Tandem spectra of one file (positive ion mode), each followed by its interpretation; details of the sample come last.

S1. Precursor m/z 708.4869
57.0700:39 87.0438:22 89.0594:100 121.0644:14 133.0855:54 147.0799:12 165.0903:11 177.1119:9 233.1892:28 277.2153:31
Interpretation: Likely Octoxynol-11, CC(C)(C)CC(C)(C)c1ccc(OCCOCCOCCOCCOCCOCCOCCOCCOCCOCCOCCO)cc1 (C36H66O12, [M+NH4]+). Class: Benzene and substituted derivatives. Confidence 0.76. It comes off at 16.4 min.
Candidates for C36H66O12 [M+NH4]+, with the chance of each: Octoxynol-11, CC(C)(C)CC(C)(C)c1ccc(OCCOCCOCCOCCOCCOCCOCCOCCOCCOCCOCCO)cc1 (0.76); CCCCCCCCc1ccc(OCCOCCOCCOCCOCCOCCOCCOCCOCCOCCOCCO)cc1 (0.03); not listed (0.21)
Annotated peaks: 57.0700 = C4H9+ from *C(C)(C)C; 87.0438 = C4H7O2+; 89.0594 = C4H9O2+ from *CCOCCO; 121.0644 = C8H9O+; 133.0855 = C6H13O3+ from *CCOCCOCCO; 147.0799 = C10H11O+; 165.0903 = C10H13O2+; 177.1119 = C8H17O4+ from *CCOCCOCCOCCO; 233.1892 = C16H25O+ from *CCOc1ccc(C(C)(C)CC(C)(C)C)cc1; 277.2153 = C18H29O2+ from *CCOCCOc1ccc(C(C)(C)CC(C)(C)C)cc1

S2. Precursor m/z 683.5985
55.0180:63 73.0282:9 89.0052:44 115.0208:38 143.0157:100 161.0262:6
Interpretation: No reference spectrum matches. Candidate ion formulas, none certain: C42H83O4S+, score 0.14. Low-mass fragments fit 73.0282 C3H5O2+, 55.0180 C3H3O+. It comes off at 16.4 min.

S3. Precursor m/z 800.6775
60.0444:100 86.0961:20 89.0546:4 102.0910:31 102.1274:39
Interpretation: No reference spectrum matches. No formula scored well. Low-mass fragments fit 102.1274 C6H16N+, 102.0910 C5H12NO+, 86.0961 C5H12N+, 60.0444 C2H6NO+. Possible markers: 86.0961 (leucine or isoleucine immonium). It comes off at 16.4 min.

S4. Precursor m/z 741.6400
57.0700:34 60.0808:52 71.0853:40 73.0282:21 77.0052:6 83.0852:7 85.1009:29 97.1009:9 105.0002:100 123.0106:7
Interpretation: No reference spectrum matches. No formula scored well. Low-mass fragments fit 97.1009 C7H13+, 85.1009 C6H13+, 83.0852 C6H11+, 73.0282 C3H5O2+, 71.0853 C5H11+, 60.0808 C3H10N+, 57.0700 C4H9+. It comes off at 16.4 min.

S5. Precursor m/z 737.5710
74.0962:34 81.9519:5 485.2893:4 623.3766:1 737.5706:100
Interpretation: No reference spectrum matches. Candidate ion formulas, none certain: C48H73N4O2+, score 0.08. Low-mass fragments fit 74.0962 C4H12N+. It comes off at 16.4 min.

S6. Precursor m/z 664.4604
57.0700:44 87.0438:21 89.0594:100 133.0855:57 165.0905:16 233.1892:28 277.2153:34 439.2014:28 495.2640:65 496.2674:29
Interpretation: Tentatively Oxtoxynol-10, CC(C)(C)CC(C)(C)c1ccc(OCCOCCOCCOCCOCCOCCOCCOCCOCCOCCO)cc1 (C34H62O11, [M+NH4]+). Confidence 0.55. It comes off at 16.4 min.
Candidates for C34H62O11 [M+NH4]+, with the chance of each: Oxtoxynol-10, CC(C)(C)CC(C)(C)c1ccc(OCCOCCOCCOCCOCCOCCOCCOCCOCCOCCO)cc1 (0.55); CCCCCCCCc1ccccc1OCCOCCOCCOCCOCCOCCOCCOCCOCCOCCO (0.03); CCCCCC(C)(C)c1ccc(OCCOCCOCCOCCOCCOCCOCCOCCOCCOCCO)cc1 (0.03); not listed (0.39)
Annotated peaks: 57.0700 = C4H9+; 87.0438 = C4H7O2+; 89.0594 = C4H9O2+; 133.0855 = C6H13O3+; 165.0905 = C10H13O2+; 233.1892 = C16H25O+; 277.2153 = C18H29O2+

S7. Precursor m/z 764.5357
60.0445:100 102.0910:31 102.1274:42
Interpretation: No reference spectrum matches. No formula scored well. Low-mass fragments fit 102.1274 C6H16N+, 102.0910 C5H12NO+, 60.0445 C2H6NO+. It comes off at 16.4 min.

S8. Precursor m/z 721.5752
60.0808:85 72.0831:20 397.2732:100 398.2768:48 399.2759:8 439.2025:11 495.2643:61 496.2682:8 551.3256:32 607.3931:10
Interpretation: Ion formula probably C42H82NaO5S+. This ion alone may not settle the call. Much of the strong signal is not assigned to this ion. It comes off at 16.4 min.

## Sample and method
Sample origin: Staphylococcus aureus
Acquired on: Q Exactive Plus
This injection: material: purified lipoprotein Lpl1 tryptic digest; extract: trypsin digest in MeOH/H2O 1:1; strain: SA113
Study: Staphylococcus aureus lipopeptides
Repository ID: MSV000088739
